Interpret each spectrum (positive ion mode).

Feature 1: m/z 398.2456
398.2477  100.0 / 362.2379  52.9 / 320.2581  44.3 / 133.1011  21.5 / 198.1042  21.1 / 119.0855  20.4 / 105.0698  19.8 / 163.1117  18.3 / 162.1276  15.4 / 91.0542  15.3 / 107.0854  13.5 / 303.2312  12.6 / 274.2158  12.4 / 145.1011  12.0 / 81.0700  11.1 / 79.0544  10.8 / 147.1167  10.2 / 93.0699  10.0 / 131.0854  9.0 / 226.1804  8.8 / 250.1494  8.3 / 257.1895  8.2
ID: By mass alone: 163.1117 C11H15O+, 162.1276 C11H16N+, 147.1167 C11H15+, 145.1011 C11H13+, 133.1011 C10H13+, 131.0854 C10H11+, 119.0855 C9H11+, 107.0854 C8H11+, 105.0698 C8H9+, 93.0699 C7H9+, 91.0542 C7H7+, 81.0700 C6H9+, 79.0544 C6H7+. Commonly read as 91.0542 (benzyl or tropylium), though other structures fit. It comes off at 12.6 min.

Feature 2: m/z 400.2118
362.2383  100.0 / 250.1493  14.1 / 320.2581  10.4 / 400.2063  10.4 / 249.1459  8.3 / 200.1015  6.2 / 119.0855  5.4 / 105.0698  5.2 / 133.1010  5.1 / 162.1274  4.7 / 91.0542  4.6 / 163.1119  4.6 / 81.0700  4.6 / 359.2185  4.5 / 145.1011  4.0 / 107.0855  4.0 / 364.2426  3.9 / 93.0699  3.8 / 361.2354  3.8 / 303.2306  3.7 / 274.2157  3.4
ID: By mass alone: 133.1010 C10H13+, 119.0855 C9H11+, 105.0698 C8H9+. It comes off at 12.7 min.

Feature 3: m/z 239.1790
239.1802  100.0 (C18H23+ (precursor)) / 81.0337  79.6 / 193.1223  59.1 / 157.1013  50.4 (C12H13+ (loss of C6H10)) / 95.0491  36.6 / 83.0857  35.7 (C6H11+) / 171.1168  31.4 (C13H15+ (loss of C5H8)) / 81.0700  31.4 (C6H9+) / 197.1325  30.7 (C15H17+ (loss of C3H6)) / 91.0542  24.8 (C7H7+) / 169.1012  24.6 (C13H13+ (loss of C5H10)) / 175.1119  23.7 / 129.0699  22.2 (C10H9+) / 119.0855  20.8 (C9H11+) / 95.0855  19.0 (C7H11+) / 109.0648  18.1 / 183.1168  18.1 (C14H15+ (loss of C4H8)) / 79.0544  17.9 (C6H7+) / 83.0493  17.9 / 147.1168  17.4 (C11H15+ (loss of C7H8)) / 105.0699  17.4 (C8H9+) / 131.0856  16.4 (C10H11+)
ID: The ion is C18H23+. A better scan would help confirm this. It comes off at 12.7 min.

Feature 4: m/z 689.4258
81.0336  100.0 (C5H5O+) / 81.0700  68.2 (C6H9+) / 93.0699  64.7 (C7H9+) / 211.1327  61.1 (C12H19O3+) / 689.4269  59.6 (C39H61O10+ (precursor)) / 79.0544  58.3 (C6H7+) / 193.1222  51.3 (C12H17O2+) / 91.0542  49.7 (C7H7+) / 95.0855  48.9 (C7H11+) / 119.0855  43.3 (C9H11+) / 105.0699  43.0 (C8H9+) / 107.0855  36.0 (C8H11+) / 95.0491  34.9 (C6H7O+) / 121.1011  32.4 (C9H13+) / 131.0855  31.9 (C10H11+) / 147.1168  31.7 (C11H15+) / 83.0856  30.6 (C6H11+) / 133.1011  27.1 (C10H13+) / 157.1013  24.8 (C12H13+) / 175.1118  23.0 (C12H15O+) / 109.1011  21.2 (C8H13+) / 83.0493  20.6 (C5H7O+)
ID: Ion formula probably C39H61O10+. This ion alone may not settle the call. It comes off at 12.8 min.

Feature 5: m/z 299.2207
193.1223  100.0 / 211.1329  74.8 (C12H19O3+ (loss of C5H12O)) / 81.0336  47.7 (C5H5O+) / 239.1641  25.5 (C14H23O3+ (loss of C3H8O)) / 83.0857  24.9 (C6H11+) / 95.0491  20.5 (C6H7O+) / 175.1118  20.5 / 157.1013  16.0 (C12H13+) / 81.0701  14.9 (C6H9+) / 119.0855  13.5 (C9H11+) / 105.0699  12.1 (C8H9+) / 147.1168  12.1 (C11H15+) / 91.0542  12.0 (C7H7+) / 83.0492  11.1 (C5H7O+) / 111.0804  10.7 (C7H11O+) / 79.0544  10.7 (C6H7+) / 133.1011  8.9 (C10H13+) / 107.0856  8.7 (C8H11+) / 131.0855  8.4 (C10H11+) / 93.0700  8.2 (C7H9+) / 129.0698  7.4 (C10H9+) / 149.0963  6.6 (C10H13O+)
ID: Ion formula probably C17H31O4+. This ion alone may not settle the call. It comes off at 12.8 min.

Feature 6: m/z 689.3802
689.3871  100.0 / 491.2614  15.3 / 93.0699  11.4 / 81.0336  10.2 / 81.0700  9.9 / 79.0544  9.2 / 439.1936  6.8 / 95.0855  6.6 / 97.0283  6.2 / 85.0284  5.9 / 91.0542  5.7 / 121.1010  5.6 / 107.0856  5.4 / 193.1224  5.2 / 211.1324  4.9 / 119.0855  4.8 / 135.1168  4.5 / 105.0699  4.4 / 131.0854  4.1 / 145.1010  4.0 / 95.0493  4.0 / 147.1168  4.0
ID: By mass alone: 147.1168 C11H15+, 145.1010 C11H13+, 135.1168 C10H15+, 131.0854 C10H11+, 121.1010 C9H13+, 119.0855 C9H11+, 107.0856 C8H11+, 105.0699 C8H9+, 97.0283 C5H5O2+, 95.0855 C7H11+, 95.0493 C6H7O+, 93.0699 C7H9+, 91.0542 C7H7+, 85.0284 C4H5O2+, 81.0700 C6H9+, 81.0336 C5H5O+, 79.0544 C6H7+. Commonly read as 91.0542 (benzyl or tropylium), though other structures fit. It comes off at 12.8 min.

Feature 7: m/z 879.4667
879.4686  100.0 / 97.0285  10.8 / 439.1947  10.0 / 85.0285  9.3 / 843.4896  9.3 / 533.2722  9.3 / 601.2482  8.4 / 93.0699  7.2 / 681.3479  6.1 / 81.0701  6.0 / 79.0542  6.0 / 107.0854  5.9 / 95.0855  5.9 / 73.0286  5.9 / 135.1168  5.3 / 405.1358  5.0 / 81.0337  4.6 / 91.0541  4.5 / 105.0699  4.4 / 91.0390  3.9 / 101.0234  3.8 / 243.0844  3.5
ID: Losses from the precursor: HCl to 843.4896. By mass alone: 135.1168 C10H15+, 107.0854 C8H11+, 105.0699 C8H9+, 101.0234 C4H5O3+, 97.0285 C5H5O2+, 95.0855 C7H11+, 93.0699 C7H9+, 91.0541 C7H7+, 91.0390 C3H7O3+, 85.0285 C4H5O2+, 81.0701 C6H9+, 81.0337 C5H5O+, 79.0542 C6H7+, 73.0286 C3H5O2+. Commonly read as 91.0541 (benzyl or tropylium), though other structures fit. It comes off at 12.8 min.

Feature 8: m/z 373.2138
81.0700  100.0 (C6H9+) / 95.0855  93.9 (C7H11+) / 133.1012  91.2 (C10H13+) / 291.1952  77.2 (C18H27O3+ (loss of C3H7K)) / 273.1844  70.9 (C18H25O2+) / 91.0542  67.1 (C7H7+) / 109.1012  64.5 (C8H13+) / 93.0699  61.9 (C7H9+) / 107.0855  61.0 (C8H11+) / 105.0699  59.8 (C8H9+) / 119.0857  52.8 (C9H11+) / 151.1116  50.7 (C10H15O+) / 131.0855  45.0 (C10H11+) / 79.0544  44.5 (C6H7+) / 123.0803  34.2 (C8H11O+) / 149.0959  33.4 (C10H13O+) / 105.0102  32.1 (C5H6K+) / 229.0991  30.7 (C13H18KO+) / 95.0492  29.1 (C6H7O+) / 135.0802  25.8 (C9H11O+) / 121.1011  25.7 (C9H13+) / 161.0961  25.2 (C11H13O+)
ID: Ion formula probably C21H34KO3+. It comes off at 13.0 min.

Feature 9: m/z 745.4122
745.4134  100.0 (C39H62NaO12+ (precursor)) / 467.1885  11.7 (C21H32NaO10+) / 519.2924  10.6 (C27H44NaO8+) / 249.1095  7.7 (C12H18NaO4+) / 85.0285  5.2 (C4H5O2+) / 93.0699  5.2 (C7H9+) / 97.0284  5.1 (C5H5O2+) / 81.0700  5.1 (C6H9+) / 95.0855  4.6 (C7H11+) / 79.0543  3.9 (C6H7+) / 135.1167  3.8 (C10H15+) / 163.1118  3.6 (C11H15O+) / 73.0287  3.5 (C3H5O2+) / 107.0856  3.0 (C8H11+) / 91.0389  2.6 (C3H7O3+) / 227.1276  2.5 (C12H19O4+) / 243.0836  2.5 (C9H16NaO6+) / 145.1008  2.5 (C11H13+) / 121.1011  2.1 (C9H13+) / 91.0542  2.1 (C7H7+) / 109.1011  1.9 (C8H13+) / 119.0856  1.9 (C9H11+)
ID: Likely formula C39H62O12 ([M+Na]+, ion C39H62NaO12+). It comes off at 13.1 min.

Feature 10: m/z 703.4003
703.4021  100.0 (C37H60NaO11+ (precursor)) / 491.2623  15.1 / 93.0699  14.8 (C7H9+) / 81.0700  12.5 (C6H9+) / 79.0544  11.0 (C6H7+) / 95.0855  8.0 (C7H11+) / 85.0285  7.5 (C4H5O2+) / 91.0541  7.1 (C7H7+) / 335.2582  6.8 (C21H35O3+) / 105.0698  6.7 (C8H9+) / 121.1012  6.4 (C9H13+) / 81.0337  6.4 (C5H5O+) / 107.0854  6.3 (C8H11+) / 453.2094  6.3 (C21H34NaO9+) / 97.0284  4.9 (C5H5O2+) / 73.0287  4.1 (C3H5O2+) / 133.1013  4.1 (C10H13+) / 131.0858  3.9 (C10H11+) / 109.1011  3.8 (C8H13+) / 95.0491  3.8 (C6H7O+) / 119.0855  3.6 (C9H11+) / 147.1169  3.5 (C11H15+)
ID: Ion formula probably C37H60NaO11+. A better scan would help confirm this. It comes off at 13.2 min.

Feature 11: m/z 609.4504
609.4515  100.0 (C39H61O5+ (precursor)) / 81.0700  40.2 (C6H9+) / 95.0855  33.9 (C7H11+) / 93.0698  32.0 (C7H9+) / 145.1011  29.8 (C11H13+) / 79.0544  26.4 (C6H7+) / 105.0698  25.9 (C8H9+) / 119.0856  23.7 (C9H11+) / 131.0855  21.8 (C10H11+) / 107.0854  21.5 (C8H11+) / 183.1167  20.9 (C14H15+) / 159.1168  20.5 (C12H15+) / 91.0542  20.0 (C7H7+) / 171.1167  18.1 (C13H15+) / 133.1011  17.9 (C10H13+) / 169.1011  17.3 (C13H13+) / 157.1011  16.7 (C12H13+) / 109.1012  15.8 (C8H13+) / 275.2004  15.3 (C18H27O2+) / 121.1012  15.1 (C9H13+) / 517.4046  14.6 (C36H53O2+ (loss of C3H8O3)) / 143.0854  13.1 (C11H11+)
ID: Ion formula probably C39H61O5+. It comes off at 13.2 min.

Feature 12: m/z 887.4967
887.4975  100.0 (C43H76NaO17+ (precursor)) / 631.2577  15.0 (C27H44NaO15+) / 97.0284  10.9 (C5H5O2+) / 85.0285  10.9 (C4H5O2+) / 469.2048  9.3 / 659.3626  8.8 / 91.0390  6.9 (C3H7O3+) / 497.3090  5.8 / 405.1373  5.6 (C15H26NaO11+) / 73.0287  4.6 (C3H5O2+) / 81.0336  4.4 (C5H5O+) / 725.4464  3.8 / 127.0390  3.5 (C6H7O3+) / 347.0938  3.1 (C12H20NaO10+) / 101.0233  3.0 (C4H5O3+) / 81.0699  3.0 (C6H9+) / 83.0856  2.8 (C6H11+) / 95.0854  2.8 (C7H11+) / 243.0842  2.6 (C9H16NaO6+) / 91.0542  2.4 (C7H7+) / 548.2357  2.3 / 193.1226  2.3 (C12H17O2+)
ID: Likely formula C43H76O17 ([M+Na]+, ion C43H76NaO17+). It comes off at 13.2 min.

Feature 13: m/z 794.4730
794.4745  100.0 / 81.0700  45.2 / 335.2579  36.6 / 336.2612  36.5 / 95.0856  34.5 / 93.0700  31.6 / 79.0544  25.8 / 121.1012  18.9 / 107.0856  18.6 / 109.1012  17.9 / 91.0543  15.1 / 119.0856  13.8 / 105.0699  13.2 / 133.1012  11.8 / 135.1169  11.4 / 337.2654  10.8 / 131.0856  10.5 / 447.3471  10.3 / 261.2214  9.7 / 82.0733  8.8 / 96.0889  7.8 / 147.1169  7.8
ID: By mass alone: 147.1169 C11H15+, 135.1169 C10H15+, 133.1012 C10H13+, 131.0856 C10H11+, 121.1012 C9H13+, 119.0856 C9H11+, 109.1012 C8H13+, 107.0856 C8H11+, 105.0699 C8H9+, 95.0856 C7H11+, 93.0700 C7H9+, 91.0543 C7H7+, 81.0700 C6H9+, 79.0544 C6H7+. Commonly read as 91.0543 (benzyl or tropylium), though other structures fit. It comes off at 13.3 min.

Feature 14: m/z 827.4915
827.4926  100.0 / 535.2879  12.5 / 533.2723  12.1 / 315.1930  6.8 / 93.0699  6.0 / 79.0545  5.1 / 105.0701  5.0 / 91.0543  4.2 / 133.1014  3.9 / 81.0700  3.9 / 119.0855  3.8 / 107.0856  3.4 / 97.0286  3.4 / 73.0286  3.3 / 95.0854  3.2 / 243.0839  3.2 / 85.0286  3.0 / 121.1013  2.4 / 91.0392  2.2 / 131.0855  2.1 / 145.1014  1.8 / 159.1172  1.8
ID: By mass alone: 159.1172 C12H15+, 145.1014 C11H13+, 133.1014 C10H13+, 131.0855 C10H11+, 121.1013 C9H13+, 119.0855 C9H11+, 107.0856 C8H11+, 105.0701 C8H9+, 97.0286 C5H5O2+, 95.0854 C7H11+, 93.0699 C7H9+, 91.0543 C7H7+, 91.0392 C3H7O3+, 85.0286 C4H5O2+, 81.0700 C6H9+, 79.0545 C6H7+, 73.0286 C3H5O2+. Commonly read as 91.0543 (benzyl or tropylium), though other structures fit. It comes off at 13.3 min.

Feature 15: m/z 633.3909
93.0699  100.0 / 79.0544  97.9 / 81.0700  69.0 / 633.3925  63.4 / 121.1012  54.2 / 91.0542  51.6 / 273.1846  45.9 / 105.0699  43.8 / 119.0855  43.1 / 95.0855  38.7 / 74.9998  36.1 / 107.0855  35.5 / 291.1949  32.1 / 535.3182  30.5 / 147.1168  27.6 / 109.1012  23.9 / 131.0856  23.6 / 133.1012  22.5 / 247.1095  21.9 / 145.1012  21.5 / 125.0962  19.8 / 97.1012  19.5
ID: Tentative formulas, best first: C36H58O7P+ (100% of fragment height). The first would be C36H57O7P as [M+H]+. Assuming C36H58O7P+: main product ions: 535.3182 C30H48O6P+, 291.1949 C18H27O3+, 273.1846 C18H25O2+, 247.1095 C11H20O4P+, 147.1168 C11H15+, 145.1012 C11H13+, 133.1012 C10H13+, 131.0856 C10H11+, 125.0962 C8H13O+, 121.1012 C9H13+, 119.0855 C9H11+, 109.1012 C8H13+, 107.0855 C8H11+, 105.0699 C8H9+, 97.1012 C7H13+, 95.0855 C7H11+, 93.0699 C7H9+, 91.0542 C7H7+, 81.0700 C6H9+, 79.0544 C6H7+. It comes off at 13.3 min.

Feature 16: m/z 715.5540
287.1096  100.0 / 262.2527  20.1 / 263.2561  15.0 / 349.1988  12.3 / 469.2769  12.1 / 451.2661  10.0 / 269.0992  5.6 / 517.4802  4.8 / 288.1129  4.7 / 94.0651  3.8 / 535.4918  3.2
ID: The ion is C40H76NO9+. The selected precursor is its M+1 isotope peak. It comes off at 13.4 min.

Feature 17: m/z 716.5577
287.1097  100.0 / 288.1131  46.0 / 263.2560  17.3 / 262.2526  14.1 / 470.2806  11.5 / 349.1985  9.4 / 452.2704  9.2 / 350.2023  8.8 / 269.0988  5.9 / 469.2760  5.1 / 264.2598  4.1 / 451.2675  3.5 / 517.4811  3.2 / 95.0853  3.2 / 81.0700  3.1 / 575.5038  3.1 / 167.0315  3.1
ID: The ion is C40H76NO9+. The selected precursor is its M+2 isotope peak. It comes off at 13.4 min.

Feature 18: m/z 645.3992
81.0701  100.0 (C6H9+) / 93.0700  91.7 (C7H9+) / 79.0545  72.3 (C6H7+) / 91.0543  60.6 (C7H7+) / 107.0855  51.3 (C8H11+) / 645.3996  49.9 (C37H57O9+ (precursor)) / 95.0856  49.2 (C7H11+) / 105.0700  47.7 (C8H9+) / 121.1013  43.3 (C9H13+) / 133.1013  41.7 (C10H13+) / 131.0857  38.2 (C10H11+) / 119.0855  35.5 (C9H11+) / 81.0337  31.3 (C5H5O+) / 159.1170  30.8 (C12H15+) / 117.0701  28.5 (C9H9+) / 145.1013  27.1 (C11H13+) / 95.0493  26.2 (C6H7O+) / 269.1737  25.9 (C15H25O4+) / 149.1328  24.5 (C11H17+) / 135.1168  24.2 (C10H15+) / 147.1170  24.1 (C11H15+) / 447.3463  20.8 (C28H47O4+)
ID: Ion formula probably C37H57O9+. This ion alone may not settle the call. It comes off at 13.4 min.

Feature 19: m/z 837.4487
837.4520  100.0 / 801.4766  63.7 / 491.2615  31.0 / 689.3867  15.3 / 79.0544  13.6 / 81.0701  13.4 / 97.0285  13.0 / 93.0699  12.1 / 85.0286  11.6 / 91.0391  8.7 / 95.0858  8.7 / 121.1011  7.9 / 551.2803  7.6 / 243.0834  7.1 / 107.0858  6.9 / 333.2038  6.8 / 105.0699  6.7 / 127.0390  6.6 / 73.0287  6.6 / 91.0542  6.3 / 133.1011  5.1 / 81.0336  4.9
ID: By mass alone: 133.1011 C10H13+, 127.0390 C6H7O3+, 121.1011 C9H13+, 107.0858 C8H11+, 105.0699 C8H9+, 97.0285 C5H5O2+, 95.0858 C7H11+, 93.0699 C7H9+, 91.0542 C7H7+, 91.0391 C3H7O3+, 85.0286 C4H5O2+, 81.0701 C6H9+, 81.0336 C5H5O+, 79.0544 C6H7+, 73.0287 C3H5O2+. It comes off at 13.6 min.

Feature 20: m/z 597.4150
291.1950  100.0 (C18H27O3+) / 597.4155  55.1 (C37H57O6+ (precursor)) / 93.0699  49.4 (C7H9+) / 79.0544  44.2 (C6H7+) / 81.0700  30.0 (C6H9+) / 121.1012  25.5 (C9H13+) / 91.0542  23.2 (C7H7+) / 223.1328  22.6 (C13H19O3+) / 119.0855  19.4 (C9H11+) / 95.0855  19.1 (C7H11+) / 105.0699  18.1 (C8H9+) / 107.0856  17.9 (C8H11+) / 273.1846  14.1 (C18H25O2+) / 109.1012  13.5 (C8H13+) / 95.0491  13.2 (C6H7O+) / 131.0855  12.7 (C10H11+) / 133.1012  11.0 (C10H13+) / 97.1012  10.9 (C7H13+) / 145.1012  10.5 (C11H13+) / 97.0284  9.7 (C5H5O2+) / 125.0962  9.6 (C8H13O+) / 117.0699  9.2 (C9H9+)
ID: Ion formula probably C37H57O6+. It comes off at 13.6 min.

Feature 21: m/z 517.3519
517.3503  100.0 (C31H49O6+ (precursor)) / 262.2526  70.4 / 93.0699  62.6 (C7H9+) / 81.0700  54.7 (C6H9+) / 499.3413  53.1 (C31H47O5+ (loss of H2O)) / 79.0544  48.7 (C6H7+) / 121.1012  40.2 (C9H13+) / 95.0855  40.0 (C7H11+) / 91.0542  34.7 (C7H7+) / 119.0856  34.5 (C9H11+) / 107.0855  34.3 (C8H11+) / 81.0337  32.9 (C5H5O+) / 105.0699  30.7 (C8H9+) / 133.1012  29.1 (C10H13+) / 83.0857  28.7 (C6H11+) / 95.0492  28.3 (C6H7O+) / 109.1012  28.2 (C8H13+) / 131.0855  27.8 (C10H11+) / 193.1223  27.5 (C12H17O2+) / 145.1013  24.1 (C11H13+) / 267.1584  24.0 (C15H23O4+) / 97.1012  23.4 (C7H13+)
ID: The ion is C31H49O6+. It comes off at 13.6 min.

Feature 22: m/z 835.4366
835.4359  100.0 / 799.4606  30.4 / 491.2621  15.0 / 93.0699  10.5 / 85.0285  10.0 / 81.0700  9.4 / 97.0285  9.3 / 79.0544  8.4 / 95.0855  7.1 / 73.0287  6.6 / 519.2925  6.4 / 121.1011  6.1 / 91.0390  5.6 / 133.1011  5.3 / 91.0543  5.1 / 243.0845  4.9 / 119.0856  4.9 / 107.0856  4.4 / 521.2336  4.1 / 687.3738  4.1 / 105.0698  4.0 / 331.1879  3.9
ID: Losses from the precursor: HCl to 799.4606. By mass alone: 133.1011 C10H13+, 121.1011 C9H13+, 119.0856 C9H11+, 107.0856 C8H11+, 105.0698 C8H9+, 97.0285 C5H5O2+, 95.0855 C7H11+, 93.0699 C7H9+, 91.0543 C7H7+, 91.0390 C3H7O3+, 85.0285 C4H5O2+, 81.0700 C6H9+, 79.0544 C6H7+, 73.0287 C3H5O2+. Commonly read as 91.0543 (benzyl or tropylium), though other structures fit. It comes off at 13.6 min.

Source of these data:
Organism or sample type: Solanum lycopersicum
Mass spectrometer: Q Exactive
This injection: method: Scherzo column, positive ESI, Q Exactive; extract: methanol-water (1:1); time: 3 days post planting; material: Seedling
Dataset: Tomato Endophyte Positive Mode
